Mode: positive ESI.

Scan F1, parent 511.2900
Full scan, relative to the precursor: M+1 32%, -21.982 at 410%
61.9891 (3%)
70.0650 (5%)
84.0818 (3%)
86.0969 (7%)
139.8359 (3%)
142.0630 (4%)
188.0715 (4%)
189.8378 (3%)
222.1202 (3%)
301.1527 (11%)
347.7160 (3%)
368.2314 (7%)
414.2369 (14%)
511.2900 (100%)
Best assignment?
C26H40N4NaO5+; most likely C26H40N4O5 as [M+Na]+. No structure assigned. Confidence 0.79. Retention time: 11.3 min. CE 30.
Annotated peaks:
- 70.0650 C4H8N+
- 84.0818 C5H10N+
- 86.0969 C5H12N+
- 142.0630 C8H9NNa+
- 188.0715 C11H10NO2+
- 301.1527 C15H22N2NaO3+
- 368.2314 C20H31N3NaO2+
- 414.2369 C21H33N3NaO4+
- 511.2900 C26H40N4NaO5+ precursor

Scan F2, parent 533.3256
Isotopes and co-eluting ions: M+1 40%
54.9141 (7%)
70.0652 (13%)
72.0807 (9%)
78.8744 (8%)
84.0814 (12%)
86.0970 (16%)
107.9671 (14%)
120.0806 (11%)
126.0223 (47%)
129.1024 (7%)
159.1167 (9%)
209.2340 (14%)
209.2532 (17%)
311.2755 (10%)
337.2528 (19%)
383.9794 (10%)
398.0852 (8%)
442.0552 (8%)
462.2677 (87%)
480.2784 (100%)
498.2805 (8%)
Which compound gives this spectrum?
Tentatively taurohyocholic acid, CC(CCC(=O)NCCS(=O)(=O)O)C1CCC2C3C(O)C(O)C4CC(O)CCC4(C)C3CCC12C or a related isomer (C26H45NO7S, [M+NH4]+). Class: Steroids and steroid derivatives. Confidence 0.63. Retention time: 11.4 min. CE 30.
Chance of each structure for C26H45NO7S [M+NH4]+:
- taurohyocholic acid, CC(CCC(=O)NCCS(=O)(=O)O)C1CCC2C3C(O)C(O)C4CC(O)CCC4(C)C3CCC12C (0.13)
- CC(CCC(=O)NCCS(=O)(=O)O)C1CCC2C3(O)CCC4CC(O)CCC4(C)C3CC(O)C12C (0.09)
- none of these (0.78)
Annotated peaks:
- 70.0652 C4H8N+
- 72.0807 C4H10N+
- 84.0814 C5H10N+
- 86.0970 C5H12N+
- 120.0806 C8H10N+
- 126.0223 C2H8NO3S+
- 129.1024 C6H13N2O+
- 159.1167 C12H15+
- 462.2677 C26H40NO4S+
- 480.2784 C26H42NO5S+

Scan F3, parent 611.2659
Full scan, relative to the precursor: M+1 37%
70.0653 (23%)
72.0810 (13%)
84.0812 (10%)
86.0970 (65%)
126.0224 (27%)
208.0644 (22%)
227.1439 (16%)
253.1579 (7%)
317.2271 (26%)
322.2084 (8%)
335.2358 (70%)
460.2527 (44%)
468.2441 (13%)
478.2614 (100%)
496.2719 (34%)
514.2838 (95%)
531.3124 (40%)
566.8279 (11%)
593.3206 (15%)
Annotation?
C26H47N2O10S2+; most likely C26H43NO10S2 as [M+NH4]+. No structure assigned. Confidence 0.76. Retention time: 11.4 min. CE 30.
Chance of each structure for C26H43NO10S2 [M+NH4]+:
- CC(CCC(=O)NCCS(=O)(=O)O)C1CCC2C3C(=O)CC4CC(OS(=O)(=O)O)CCC4(C)C3CC(O)C12C (in silico) (0.11)
- CC(CCC(=O)NCCS(=O)(=O)O)C1CCC2C3C(O)CC4CC(=O)CCC4(C)C3CC(OS(=O)(=O)O)C12C (in silico) (0.03)
- none of these (0.86)
Annotated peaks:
- 70.0653 C4H8N+
- 72.0810 C4H10N+
- 84.0812 C5H10N+
- 86.0970 C5H12N+
- 126.0224 C2H8NO3S+
- 208.0644 C7H14NO4S+
- 227.1439 C16H19O+
- 317.2271 C24H29+
- 335.2358 C16H35N2O3S+
- 468.2441 C21H42NO6S2+
- 514.2838 C26H44NO7S+

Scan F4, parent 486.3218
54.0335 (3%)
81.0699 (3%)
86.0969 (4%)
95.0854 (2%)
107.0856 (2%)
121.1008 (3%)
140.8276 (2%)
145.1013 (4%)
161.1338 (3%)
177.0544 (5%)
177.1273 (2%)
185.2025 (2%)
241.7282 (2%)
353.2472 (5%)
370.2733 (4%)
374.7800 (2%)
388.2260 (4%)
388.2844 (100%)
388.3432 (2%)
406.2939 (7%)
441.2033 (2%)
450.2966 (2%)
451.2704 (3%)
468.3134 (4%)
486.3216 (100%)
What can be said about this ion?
Best ion formula, uncertain: C29H44NO5+. Confidence 0.78. The spectrum may be mixed. Retention time: 11.5 min. CE 30.
Annotated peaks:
- 177.0544 C10H9O3+
- 353.2472 C24H33O2+
- 370.2733 C24H36NO2+
- 388.2844 C24H38NO3+
- 486.3216 C29H44NO5+ precursor

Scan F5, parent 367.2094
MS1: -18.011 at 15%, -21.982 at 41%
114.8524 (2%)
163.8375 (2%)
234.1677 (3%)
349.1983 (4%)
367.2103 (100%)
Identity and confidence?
Best ion formula, uncertain: C18H32NaO6+. A better scan would help confirm this. Retention time: 11.4 min. CE 30.

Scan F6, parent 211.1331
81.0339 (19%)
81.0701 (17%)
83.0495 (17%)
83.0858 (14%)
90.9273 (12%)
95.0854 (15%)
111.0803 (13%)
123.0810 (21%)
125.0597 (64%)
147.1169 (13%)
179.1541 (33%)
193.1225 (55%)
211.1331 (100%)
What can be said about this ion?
C12H19O3+; most likely C12H18O3 as [M+H]+. No structure assigned. Confidence 0.70. Retention time: 11.5 min. CE 30.
Chance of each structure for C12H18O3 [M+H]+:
- Koninginin U, CCCC1(O)CCC2=C(CCCC2=O)O1 (0.07)
- sedanonic acid, CCCCC(=O)C1CCCC=C1C(=O)O (0.06)
- Pestatheranone A, CCCC(=O)CCCC1=C(C)C(=O)OC1 (0.05)
- none of these (0.82)
Annotated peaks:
- 81.0339 C5H5O+
- 81.0701 C6H9+
- 83.0495 C5H7O+
- 83.0858 C6H11+
- 95.0854 C7H11+
- 111.0803 C7H11O+
- 123.0810 C8H11O+
- 125.0597 C7H9O2+
- 147.1169 C11H15+
- 193.1225 C12H17O2+
- 211.1331 C12H19O3+ precursor

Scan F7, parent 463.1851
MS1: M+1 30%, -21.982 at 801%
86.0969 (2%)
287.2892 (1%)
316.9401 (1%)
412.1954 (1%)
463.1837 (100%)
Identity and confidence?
Composition C24H28N2NaO6+; not identified further. Another ion of the same compound would help confirm this. Retention time: 11.5 min. CE 30.

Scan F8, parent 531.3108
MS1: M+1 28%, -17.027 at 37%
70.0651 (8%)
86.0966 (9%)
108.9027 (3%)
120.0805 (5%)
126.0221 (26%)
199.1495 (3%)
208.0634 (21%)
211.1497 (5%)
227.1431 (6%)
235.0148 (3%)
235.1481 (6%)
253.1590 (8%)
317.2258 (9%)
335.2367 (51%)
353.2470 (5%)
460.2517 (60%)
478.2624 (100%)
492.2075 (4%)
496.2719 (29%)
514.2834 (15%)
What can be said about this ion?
C26H47N2O7S+; most likely C26H43NO7S as [M+NH4]+. No structure assigned. Class: Steroids and steroid derivatives. Confidence 0.97. Retention time: 11.5 min. CE 30.
Chance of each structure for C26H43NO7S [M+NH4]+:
- 7-oxo-taurodeoxycholate, CC(CCC(=O)NCCS(=O)(=O)O)C1CCC2C3C(=O)CC4CC(O)CCC4(C)C3CC(O)C12C (0.30)
- none of these (0.70)
Annotated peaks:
- 70.0651 C4H8N+
- 86.0966 C5H12N+
- 120.0805 C8H10N+
- 126.0221 C2H8NO3S+
- 208.0634 C7H14NO4S+
- 227.1431 C16H19O+
- 460.2517 C26H38NO4S+
- 478.2624 C26H40NO5S+
- 496.2719 C26H42NO6S+
- 514.2834 C26H44NO7S+

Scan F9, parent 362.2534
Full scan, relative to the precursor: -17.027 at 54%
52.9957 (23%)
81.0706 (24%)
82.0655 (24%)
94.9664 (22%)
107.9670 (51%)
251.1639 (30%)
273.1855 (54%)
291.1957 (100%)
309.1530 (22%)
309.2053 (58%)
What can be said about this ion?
Best ion formula, uncertain: C18H36NO6+. Confidence 0.77. Retention time: 11.3 min. CE 30.
Annotated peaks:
- 81.0706 C6H9+
- 251.1639 C15H23O3+
- 273.1855 C18H25O2+
- 291.1957 C18H27O3+
- 309.2053 C18H29O4+

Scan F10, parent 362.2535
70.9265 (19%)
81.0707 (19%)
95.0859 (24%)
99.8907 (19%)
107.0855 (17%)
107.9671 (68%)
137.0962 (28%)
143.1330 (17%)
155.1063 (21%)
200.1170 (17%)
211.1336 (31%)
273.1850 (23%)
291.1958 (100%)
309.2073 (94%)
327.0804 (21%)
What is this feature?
Best ion formula, uncertain: C18H36NO6+. Confidence 0.79. Retention time: 11.4 min. CE 30.
Chance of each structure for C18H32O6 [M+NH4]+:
- delta14-10-PhytoF, CCC(O)C=CC1OC(C(O)CCCCCCCC(=O)O)CC1O (0.26)
- delta14-9-PhytoF, CCC(O)C=CC(O)C1CC(O)C(CCCCCCCC(=O)O)O1 (0.17)
- FA 18:2+4O, CCC(O)C1CC(O)C(C=CC(O)CCCCCCCC(=O)O)O1 (0.15)
- none of these (0.42)
Annotated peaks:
- 81.0707 C6H9+
- 95.0859 C7H11+
- 107.0855 C8H11+
- 137.0962 C9H13O+
- 155.1063 C9H15O2+
- 273.1850 C18H25O2+
- 291.1958 C18H27O3+
- 309.2073 C18H29O4+

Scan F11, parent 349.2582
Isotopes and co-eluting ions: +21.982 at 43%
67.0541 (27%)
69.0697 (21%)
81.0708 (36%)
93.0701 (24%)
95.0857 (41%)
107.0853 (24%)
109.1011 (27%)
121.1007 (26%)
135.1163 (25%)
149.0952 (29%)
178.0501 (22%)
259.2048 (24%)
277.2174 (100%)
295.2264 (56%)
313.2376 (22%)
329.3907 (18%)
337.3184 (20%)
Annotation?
C18H37O6+; most likely C18H36O6 as [M+H]+. No structure assigned. Confidence 0.95. Retention time: 11.3 min. CE 30.
Chance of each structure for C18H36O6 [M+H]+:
- 9,10,12,13-Tetrahydroxyoctadecanoic acid, CCCCCC(O)C(O)CC(O)C(O)CCCCCCCC(=O)O (0.14)
- Tetrasclerol E, CCCC(O)C(O)CCC(O)C(O)CCCCCCCCC(=O)O (0.05)
- none of these (0.81)
Annotated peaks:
- 67.0541 C5H7+
- 69.0697 C5H9+
- 81.0708 C6H9+
- 93.0701 C7H9+
- 95.0857 C7H11+
- 107.0853 C8H11+
- 109.1011 C8H13+
- 121.1007 C9H13+
- 135.1163 C10H15+
- 295.2264 C18H31O3+
- 313.2376 C18H33O4+

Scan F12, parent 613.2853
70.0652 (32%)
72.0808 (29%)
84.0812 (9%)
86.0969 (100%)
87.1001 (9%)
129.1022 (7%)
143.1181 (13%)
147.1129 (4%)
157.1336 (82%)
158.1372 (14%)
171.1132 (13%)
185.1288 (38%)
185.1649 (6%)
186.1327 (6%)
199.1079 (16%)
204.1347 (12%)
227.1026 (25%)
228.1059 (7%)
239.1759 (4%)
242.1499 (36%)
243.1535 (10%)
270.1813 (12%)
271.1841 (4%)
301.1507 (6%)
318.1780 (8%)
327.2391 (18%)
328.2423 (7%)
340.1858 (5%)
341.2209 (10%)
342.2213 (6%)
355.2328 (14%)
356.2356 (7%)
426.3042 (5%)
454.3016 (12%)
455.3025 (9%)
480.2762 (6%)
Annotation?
Low-mass fragments fit 171.1132 C8H15N2O2+, 157.1336 C8H17N2O+, 143.1181 C7H15N2O+, 129.1022 C6H13N2O+, 86.0969 C5H12N+, 84.0812 C5H10N+, 72.0808 C4H10N+, 70.0652 C4H8N+. Commonly read as 86.0969 (leucine or isoleucine immonium), 70.0652 (proline immonium), though other structures fit. The spectrum may be mixed. Retention time: 11.3 min. CE 30.

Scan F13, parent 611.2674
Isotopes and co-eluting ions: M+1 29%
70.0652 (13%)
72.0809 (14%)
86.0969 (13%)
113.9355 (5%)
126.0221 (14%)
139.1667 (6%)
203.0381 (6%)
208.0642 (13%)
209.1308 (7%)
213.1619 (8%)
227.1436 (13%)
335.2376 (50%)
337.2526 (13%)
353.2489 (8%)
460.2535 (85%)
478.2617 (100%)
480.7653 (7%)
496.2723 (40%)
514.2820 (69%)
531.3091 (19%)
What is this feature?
C26H47N2O10S2+; most likely C26H43NO10S2 as [M+NH4]+. No structure assigned. Confidence 0.76. Retention time: 11.4 min. CE 30.
Chance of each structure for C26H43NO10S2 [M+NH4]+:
- CC(CCC(=O)NCCS(=O)(=O)O)C1CCC2C3C(=O)CC4CC(OS(=O)(=O)O)CCC4(C)C3CC(O)C12C (in silico) (0.11)
- CC(CCC(=O)NCCS(=O)(=O)O)C1CCC2C3C(O)CC4CC(=O)CCC4(C)C3CC(OS(=O)(=O)O)C12C (in silico) (0.03)
- none of these (0.86)
Annotated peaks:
- 70.0652 C4H8N+
- 72.0809 C4H10N+
- 86.0969 C5H12N+
- 126.0221 C2H8NO3S+
- 203.0381 C8H11O4S+
- 208.0642 C7H14NO4S+
- 227.1436 C16H19O+
- 353.2489 C24H33O2+
- 460.2535 C22H38NO9+
- 514.2820 C26H44NO7S+
- 531.3091 C26H47N2O7S+

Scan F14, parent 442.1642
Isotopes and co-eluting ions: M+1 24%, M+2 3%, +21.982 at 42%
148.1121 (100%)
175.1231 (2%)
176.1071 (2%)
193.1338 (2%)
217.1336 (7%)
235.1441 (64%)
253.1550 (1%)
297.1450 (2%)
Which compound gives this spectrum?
Candidate ion formulas, none certain: C19H28N3O7S+ 0.85. Top candidate: [M+H]+ of C19H27N3O7S. Under C19H28N3O7S+: main product ions: 235.1441 C13H19N2O2+, 217.1336 C13H17N2O+, 148.1121 C10H14N+. Retention time: 11.3 min. CE 30.

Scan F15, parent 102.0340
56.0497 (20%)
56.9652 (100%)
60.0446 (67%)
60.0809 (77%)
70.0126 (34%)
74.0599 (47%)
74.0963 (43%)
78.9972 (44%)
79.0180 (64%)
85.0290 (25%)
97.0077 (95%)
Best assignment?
Unassigned. The spectrum may be mixed. Retention time: 11.3 min. CE 30.

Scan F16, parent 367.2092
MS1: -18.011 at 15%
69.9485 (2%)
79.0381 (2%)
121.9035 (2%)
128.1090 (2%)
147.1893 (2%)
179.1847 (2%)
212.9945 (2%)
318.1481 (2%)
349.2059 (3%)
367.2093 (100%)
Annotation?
Best ion formula, uncertain: C18H32NaO6+. A better scan would help confirm this. Retention time: 11.3 min. CE 30.

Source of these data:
Mass spectrometer: Thermo Q Exactive Orbitrap
Run type: pooled QC
Sample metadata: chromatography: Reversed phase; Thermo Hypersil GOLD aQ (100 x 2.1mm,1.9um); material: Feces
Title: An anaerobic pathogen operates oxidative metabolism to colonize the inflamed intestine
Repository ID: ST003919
